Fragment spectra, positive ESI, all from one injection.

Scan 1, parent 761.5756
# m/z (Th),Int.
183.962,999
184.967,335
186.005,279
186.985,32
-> Ion formula probably C41H82N2O8P+. A better scan would help confirm this. Much of the strong signal is not assigned to this ion. tR 13.5 min.

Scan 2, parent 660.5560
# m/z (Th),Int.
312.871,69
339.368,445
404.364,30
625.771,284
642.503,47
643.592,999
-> Likely inorganic or metal-containing ion. Confidence 0.65. tR 14.6 min.

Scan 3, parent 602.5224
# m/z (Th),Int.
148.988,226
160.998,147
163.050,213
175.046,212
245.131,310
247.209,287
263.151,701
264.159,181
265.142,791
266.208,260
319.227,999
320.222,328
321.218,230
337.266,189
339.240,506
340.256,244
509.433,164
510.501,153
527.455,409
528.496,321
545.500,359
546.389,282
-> Ion formula probably C39H69O4+. The selected precursor is its M+1 isotope peak. tR 14.6 min.

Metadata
Source: Mus musculus
Acquired on: LTQ-FT Thermo Scientific
Study design: Lipid droplets were isolated from hepatocytes of mice that were fed normal chow, fasted, or fed a high-fat diet. Lipidomic profiles of triacylglycerols and phospholipids were compared to see how nutritional stress changes the lipid droplet lipidome.
Run details: method: phospholipid positive mode LC-MS, FT-ICR; genotype: wild type; treatment: fasted, normal chow diet; material: hepatocyte lipid droplets
Study: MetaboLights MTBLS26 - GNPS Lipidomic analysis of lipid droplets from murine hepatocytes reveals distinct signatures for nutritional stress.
